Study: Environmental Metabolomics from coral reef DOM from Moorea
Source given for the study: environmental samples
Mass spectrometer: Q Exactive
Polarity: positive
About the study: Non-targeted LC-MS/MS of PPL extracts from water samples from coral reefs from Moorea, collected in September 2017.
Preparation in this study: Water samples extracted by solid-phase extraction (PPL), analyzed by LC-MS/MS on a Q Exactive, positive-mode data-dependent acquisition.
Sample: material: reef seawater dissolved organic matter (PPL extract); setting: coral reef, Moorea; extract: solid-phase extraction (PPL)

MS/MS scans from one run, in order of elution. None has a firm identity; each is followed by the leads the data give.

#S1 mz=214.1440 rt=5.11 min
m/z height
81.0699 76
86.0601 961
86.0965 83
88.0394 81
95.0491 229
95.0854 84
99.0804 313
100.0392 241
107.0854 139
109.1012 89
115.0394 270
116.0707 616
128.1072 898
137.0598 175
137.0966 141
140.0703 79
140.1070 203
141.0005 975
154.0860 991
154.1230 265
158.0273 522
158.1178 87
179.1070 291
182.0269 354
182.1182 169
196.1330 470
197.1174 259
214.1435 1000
Ion C11H20NO3+, likely [M+H]+ of C11H19NO3; structure open.
Peaks: 81.0699 C6H9+ loss of C5H11NO3; 86.0601 C4H8NO+ loss of C7H12O2; 86.0965 C5H12N+ loss of C6H8O3; 88.0394 C3H6NO2+ loss of C8H14O; 95.0491 C6H7O+ loss of C5H13NO2; 95.0854 C7H11+ loss of C4H9NO3; 99.0804 C6H11O+ loss of C5H9NO2; 100.0392 C4H6NO2+ loss of C7H14O; 107.0854 C8H11+ loss of C3H9NO3; 109.1012 C8H13+ loss of C3H7NO3; 115.0394 C5H7O3+ loss of C6H13N; 116.0707 C5H10NO2+ loss of C6H10O; 128.1072 C7H14NO+ loss of C4H6O2; 137.0598 C8H9O2+ loss of C3H11NO; 137.0966 C9H13O+ loss of C2H7NO2; 140.0703 C7H10NO2+ loss of C4H10O; 140.1070 C8H14NO+ loss of C3H6O2; 154.0860 C8H12NO2+ loss of C3H8O; 154.1230 C9H16NO+ loss of C2H4O2; 158.1178 C8H16NO2+ loss of C3H4O; 179.1070 C11H15O2+ loss of H2O + NH3; 182.1182 C10H16NO2+ loss of CH4O; 196.1330 C11H18NO2+ loss of H2O; 197.1174 C11H17O3+ loss of NH3; 214.1435 C11H20NO3+ precursor

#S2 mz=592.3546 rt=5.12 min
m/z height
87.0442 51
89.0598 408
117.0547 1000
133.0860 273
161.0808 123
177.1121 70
Likely COC(=O)COCCOCCOCCOCCOCCOCCOCCOCCOCCOCCOCCO (C25H50O14, [M+NH4]+).
Structure candidates for C25H50O14 [M+NH4]+, most likely first: COC(=O)COCCOCCOCCOCCOCCOCCOCCOCCOCCOCCOCCO (0.74); something else (0.26)
Peaks: 87.0442 C4H7O2+; 89.0598 C4H9O2+ from *CCOCCO; 117.0547 C5H9O3+; 133.0860 C6H13O3+ from *CCOCCOCCO; 161.0808 C7H13O4+; 177.1121 C8H17O4+ from *CCOCCOCCOCCO

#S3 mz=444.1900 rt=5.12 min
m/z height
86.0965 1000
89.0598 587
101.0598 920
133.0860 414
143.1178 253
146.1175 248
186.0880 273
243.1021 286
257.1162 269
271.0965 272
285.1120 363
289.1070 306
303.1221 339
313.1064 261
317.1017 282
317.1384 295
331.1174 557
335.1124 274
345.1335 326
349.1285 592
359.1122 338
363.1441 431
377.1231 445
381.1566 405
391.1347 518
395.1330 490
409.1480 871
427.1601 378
Low-mass fragments fit 146.1175 C7H16NO2+, 143.1178 C7H15N2O+, 133.0860 C6H13O3+, 101.0598 C5H9O2+, 89.0598 C4H9O2+, 86.0965 C5H12N+.

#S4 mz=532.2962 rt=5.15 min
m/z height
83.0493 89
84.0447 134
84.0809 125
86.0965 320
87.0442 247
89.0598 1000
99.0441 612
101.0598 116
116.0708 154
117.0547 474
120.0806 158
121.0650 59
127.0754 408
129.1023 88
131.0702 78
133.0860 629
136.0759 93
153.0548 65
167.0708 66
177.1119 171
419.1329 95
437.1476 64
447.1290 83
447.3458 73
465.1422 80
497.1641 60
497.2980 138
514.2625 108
The ion is C22H46NO13+. This scan alone may not settle the call.
Peaks: 83.0493 C5H7O+; 87.0442 C4H7O2+; 89.0598 C4H9O2+; 99.0441 C5H7O2+; 101.0598 C5H9O2+; 117.0547 C5H9O3+; 121.0650 C8H9O+; 127.0754 C7H11O2+; 131.0702 C6H11O3+; 133.0860 C6H13O3+; 153.0548 C8H9O3+; 167.0708 C9H11O3+; 177.1119 C8H17O4+

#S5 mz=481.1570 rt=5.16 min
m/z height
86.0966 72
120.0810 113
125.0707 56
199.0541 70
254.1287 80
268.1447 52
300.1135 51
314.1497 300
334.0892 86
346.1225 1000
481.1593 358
Low-mass fragments fit 125.0707 C6H9N2O+, 120.0810 C8H10N+, 86.0966 C5H12N+.

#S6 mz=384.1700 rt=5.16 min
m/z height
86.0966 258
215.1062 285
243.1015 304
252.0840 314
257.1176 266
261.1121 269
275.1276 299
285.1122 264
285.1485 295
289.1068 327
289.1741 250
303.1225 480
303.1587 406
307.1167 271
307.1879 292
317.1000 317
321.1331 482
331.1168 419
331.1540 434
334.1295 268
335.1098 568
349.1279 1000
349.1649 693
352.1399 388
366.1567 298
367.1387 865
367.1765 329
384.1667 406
Reads as metal adduct ion.

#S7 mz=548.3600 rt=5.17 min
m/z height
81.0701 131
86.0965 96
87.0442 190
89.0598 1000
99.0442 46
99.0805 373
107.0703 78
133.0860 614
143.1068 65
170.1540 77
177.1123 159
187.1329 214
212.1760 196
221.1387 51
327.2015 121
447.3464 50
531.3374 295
Low-mass fragments fit 170.1540 C10H20NO+, 143.1068 C8H15O2+, 133.0860 C6H13O3+, 107.0703 C4H11O3+, 99.0805 C6H11O+, 89.0598 C4H9O2+, 87.0442 C4H7O2+, 86.0965 C5H12N+, 81.0701 C6H9+. Tentative formulas, best first: C31H50NO7+, score 0.23.

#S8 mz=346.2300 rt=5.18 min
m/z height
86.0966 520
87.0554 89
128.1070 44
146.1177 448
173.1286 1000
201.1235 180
Low-mass fragments fit 146.1177 C7H16NO2+, 87.0554 C3H7N2O+, 86.0966 C5H12N+.

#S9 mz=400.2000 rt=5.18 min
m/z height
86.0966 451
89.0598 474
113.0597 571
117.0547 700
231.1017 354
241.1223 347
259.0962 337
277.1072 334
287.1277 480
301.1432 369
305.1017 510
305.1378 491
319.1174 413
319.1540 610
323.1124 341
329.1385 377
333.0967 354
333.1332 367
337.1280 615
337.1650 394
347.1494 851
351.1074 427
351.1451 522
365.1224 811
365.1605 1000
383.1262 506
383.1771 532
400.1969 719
Low-mass fragments fit 117.0547 C5H9O3+, 113.0597 C6H9O2+, 89.0598 C4H9O2+, 86.0966 C5H12N+.

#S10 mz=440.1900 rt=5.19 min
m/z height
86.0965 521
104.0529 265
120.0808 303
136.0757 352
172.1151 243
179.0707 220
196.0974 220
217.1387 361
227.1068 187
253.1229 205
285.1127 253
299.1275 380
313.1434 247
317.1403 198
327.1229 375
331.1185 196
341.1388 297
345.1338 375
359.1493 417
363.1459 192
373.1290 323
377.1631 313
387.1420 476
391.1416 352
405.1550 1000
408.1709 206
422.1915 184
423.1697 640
Low-mass fragments fit 136.0757 C8H10NO+, 120.0808 C8H10N+, 86.0965 C5H12N+.

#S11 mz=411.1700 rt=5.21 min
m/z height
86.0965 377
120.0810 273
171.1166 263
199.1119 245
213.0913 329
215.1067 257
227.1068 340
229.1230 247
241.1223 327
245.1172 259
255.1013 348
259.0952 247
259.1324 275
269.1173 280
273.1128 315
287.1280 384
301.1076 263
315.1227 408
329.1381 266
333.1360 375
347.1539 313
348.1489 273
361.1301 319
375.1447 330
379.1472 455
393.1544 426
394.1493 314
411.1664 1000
Probably not a sample metabolite as such: calcium adduct ion, CaC16H34NO6Cl+.

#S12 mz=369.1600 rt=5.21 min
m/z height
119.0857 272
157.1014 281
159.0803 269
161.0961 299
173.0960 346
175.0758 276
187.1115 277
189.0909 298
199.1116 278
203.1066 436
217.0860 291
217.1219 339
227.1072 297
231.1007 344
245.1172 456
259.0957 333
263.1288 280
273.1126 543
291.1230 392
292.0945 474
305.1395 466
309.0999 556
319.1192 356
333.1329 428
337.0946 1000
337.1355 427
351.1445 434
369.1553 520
Low-mass fragments fit 159.0803 C11H11O+, 157.1014 C12H13+, 119.0857 C9H11+.

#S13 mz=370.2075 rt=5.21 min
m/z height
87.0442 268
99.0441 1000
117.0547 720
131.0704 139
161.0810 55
[M+NH4]+ of C15H28O9; a weak lead is COC(=O)CCOCCOCCOCCOCCOCCC(=O)O or something close to it.
Structure candidates for C15H28O9 [M+NH4]+, most likely first: COC(=O)CCOCCOCCOCCOCCOCCC(=O)O (0.36); COC(=O)CCOCCOCCOCCOCCOCC(=O)OC (0.16); something else (0.48)
Peaks: 87.0442 C4H7O2+; 99.0441 C5H7O2+; 117.0547 C5H9O3+; 131.0704 C6H11O3+; 161.0810 C7H13O4+

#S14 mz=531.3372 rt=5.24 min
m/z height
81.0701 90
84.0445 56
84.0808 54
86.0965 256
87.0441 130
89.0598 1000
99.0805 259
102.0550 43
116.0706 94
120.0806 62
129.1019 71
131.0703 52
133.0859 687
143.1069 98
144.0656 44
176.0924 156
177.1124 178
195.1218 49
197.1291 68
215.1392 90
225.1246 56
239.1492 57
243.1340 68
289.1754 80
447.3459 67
Low-mass fragments fit 143.1069 C8H15O2+, 133.0859 C6H13O3+, 131.0703 C6H11O3+, 129.1019 C6H13N2O+, 120.0806 C8H10N+, 116.0706 C5H10NO2+, 99.0805 C6H11O+, 89.0598 C4H9O2+, 87.0441 C4H7O2+, 86.0965 C5H12N+, 84.0808 C5H10N+, 84.0445 C4H6NO+, 81.0701 C6H9+.

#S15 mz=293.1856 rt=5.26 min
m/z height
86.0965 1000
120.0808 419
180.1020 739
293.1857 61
[M+H]+ of C16H24N2O3; a weak lead is COC(=O)C(Cc1ccccc1)NC(=O)C(N)CC(C)C or something close to it.
Structure candidates for C16H24N2O3 [M+H]+, most likely first: COC(=O)C(Cc1ccccc1)NC(=O)C(N)CC(C)C (0.39); something else (0.61)
Peaks: 86.0965 C5H12N+; 120.0808 C8H10N+ loss of C8H15NO3; 180.1020 C10H14NO2+ loss of C6H11NO; 293.1857 C16H25N2O3+ precursor

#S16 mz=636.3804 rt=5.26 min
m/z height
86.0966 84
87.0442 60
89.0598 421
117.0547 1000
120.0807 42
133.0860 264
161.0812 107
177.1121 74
Likely COC(=O)COCCOCCOCCOCCOCCOCCOCCOCCOCCOCCOCCOCCO (C27H54O15, [M+NH4]+).
Structure candidates for C27H54O15 [M+NH4]+, most likely first: COC(=O)COCCOCCOCCOCCOCCOCCOCCOCCOCCOCCOCCOCCO (0.73); O=C(O)CCOCCOCCOCCOCCOCCOCCOCCOCCOCCOCCOCCOCCO (0.06); something else (0.21)
Peaks: 87.0442 C4H7O2+; 89.0598 C4H9O2+ from *CCOCCO; 117.0547 C5H9O3+; 133.0860 C6H13O3+ from *CCOCCOCCO; 161.0812 C7H13O4+; 177.1121 C8H17O4+ from *CCOCCOCCOCCO

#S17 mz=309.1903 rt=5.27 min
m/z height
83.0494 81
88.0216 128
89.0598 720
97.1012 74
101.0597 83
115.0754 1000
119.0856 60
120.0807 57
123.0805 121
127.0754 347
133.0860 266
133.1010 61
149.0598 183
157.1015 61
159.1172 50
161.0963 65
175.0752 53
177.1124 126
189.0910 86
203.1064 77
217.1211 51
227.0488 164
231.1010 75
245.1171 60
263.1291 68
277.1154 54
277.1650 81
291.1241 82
Low-mass fragments fit 133.0860 C6H13O3+, 127.0754 C7H11O2+, 123.0805 C8H11O+, 120.0807 C8H10N+, 119.0856 C9H11+, 115.0754 C6H11O2+, 101.0597 C5H9O2+, 97.1012 C7H13+, 89.0598 C4H9O2+, 83.0494 C5H7O+. Tentative formulas, best first: C14H29O7+, score 0.18.

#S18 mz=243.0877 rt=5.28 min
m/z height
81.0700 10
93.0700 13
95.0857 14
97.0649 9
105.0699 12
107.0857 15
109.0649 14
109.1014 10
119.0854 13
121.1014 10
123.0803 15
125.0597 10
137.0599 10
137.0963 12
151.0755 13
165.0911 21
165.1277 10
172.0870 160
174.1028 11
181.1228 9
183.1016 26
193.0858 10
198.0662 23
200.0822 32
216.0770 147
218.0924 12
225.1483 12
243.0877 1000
Likely lumichrome, Cc1cc2nc3[nH]c(=O)[nH]c(=O)c3nc2cc1C or a close isomer (C12H10N4O2, [M+H]+).
Peaks: 105.0699 C8H9+ loss of C4H2N4O2; 119.0854 C9H11+ loss of C3N4O2; 137.0599 C8H9O2+ loss of C4H2N4; 172.0870 C10H10N3+ loss of C2HNO2; 198.0662 C11H8N3O+ loss of CH3NO; 200.0822 C11H10N3O+ loss of HNCO; 216.0770 C11H10N3O2+ loss of HCN; 243.0877 C12H11N4O2+ precursor

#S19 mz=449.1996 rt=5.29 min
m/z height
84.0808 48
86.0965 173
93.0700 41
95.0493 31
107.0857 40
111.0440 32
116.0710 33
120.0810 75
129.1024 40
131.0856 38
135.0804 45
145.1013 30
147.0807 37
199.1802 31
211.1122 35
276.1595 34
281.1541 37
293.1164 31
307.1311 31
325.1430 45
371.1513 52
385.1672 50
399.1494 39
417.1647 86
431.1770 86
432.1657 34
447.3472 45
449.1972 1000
Low-mass fragments fit 145.1013 C11H13+, 135.0804 C9H11O+, 131.0856 C10H11+, 129.1024 C6H13N2O+, 120.0810 C8H10N+, 116.0710 C5H10NO2+, 111.0440 C6H7O2+, 107.0857 C8H11+, 95.0493 C6H7O+, 93.0700 C7H9+, 86.0965 C5H12N+, 84.0808 C5H10N+.
